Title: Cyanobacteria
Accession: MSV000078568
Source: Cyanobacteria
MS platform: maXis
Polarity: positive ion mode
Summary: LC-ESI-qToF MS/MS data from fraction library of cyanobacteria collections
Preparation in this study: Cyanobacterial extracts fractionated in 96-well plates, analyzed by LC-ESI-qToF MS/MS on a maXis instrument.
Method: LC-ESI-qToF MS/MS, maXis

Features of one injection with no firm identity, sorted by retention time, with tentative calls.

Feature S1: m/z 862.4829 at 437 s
146.120 0.03
201.164 0.03 "C15H21+"
210.146 0.08
293.056 0.05
355.255 0.04
430.903 0.03
438.233 0.04
466.177 0.03
474.212 0.06
476.204 0.04
484.191 0.04
516.310 0.03
537.246 0.04
593.275 0.16
594.282 0.07
607.317 0.04
634.442 0.08
654.855 0.03
666.288 0.03
668.284 0.05
708.340 0.19
709.346 0.05
711.322 0.04
715.690 0.03
803.462 0.08
804.466 0.03
860.587 0.03
862.475 1.00 "C45H69N5NaO8S+ (precursor)"
-> [M+Na]+ of C45H69N5O8S; a weak lead is Apratoxin A, CCC(C)C1C(=O)N2CCCC2C(=O)OC(C(C)(C)C)CC(C)CC(O)C(C)C2=NC(C=C(C)C(=O)NC(Cc3ccc(OC)cc3)C(=O)N(C)C(C)C(=O)N1C)CS2 or something close to it.

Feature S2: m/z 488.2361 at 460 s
118.054 0.03
133.086 0.03
135.114 0.05
144.101 0.60 "C7H14NO2+"
145.049 0.03
145.104 0.07
189.899 0.03
252.197 0.03
262.145 0.03
288.921 0.05
320.210 0.03
334.274 0.04
350.111 0.03
351.091 0.03
372.251 0.04
378.290 0.03
416.272 0.07
417.282 0.05
431.709 0.06
443.211 0.04
452.254 1.00 "C23H40ClNNaO4+ (HCl lost)"
453.255 0.31
453.690 0.03
454.250 0.42
455.254 0.06
472.681 0.03
485.958 0.03
488.229 0.50 "C23H41Cl2NNaO4+ (precursor)"
-> [M+Na]+ of C23H41Cl2NO4; a weak lead is Columbamide A, COCC(COC(C)=O)N(C)C(=O)CCC=CCCCCC(Cl)CCCCCCCl or something close to it. This scan alone may not settle the call.
Structure candidates for C23H41Cl2NO4 [M+Na]+, most likely first: 29% Columbamide A, COCC(COC(C)=O)N(C)C(=O)CCC=CCCCCC(Cl)CCCCCCCl; 71% not listed

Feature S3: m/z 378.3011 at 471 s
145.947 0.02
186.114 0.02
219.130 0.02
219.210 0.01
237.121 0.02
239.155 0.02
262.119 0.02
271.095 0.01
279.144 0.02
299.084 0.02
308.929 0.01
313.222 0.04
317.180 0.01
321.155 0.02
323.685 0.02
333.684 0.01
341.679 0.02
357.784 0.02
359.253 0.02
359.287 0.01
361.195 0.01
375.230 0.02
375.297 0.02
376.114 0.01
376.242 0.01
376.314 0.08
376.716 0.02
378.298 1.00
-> Ion formula probably C21H41NNaO3+. Another ion of the same compound would help confirm this.
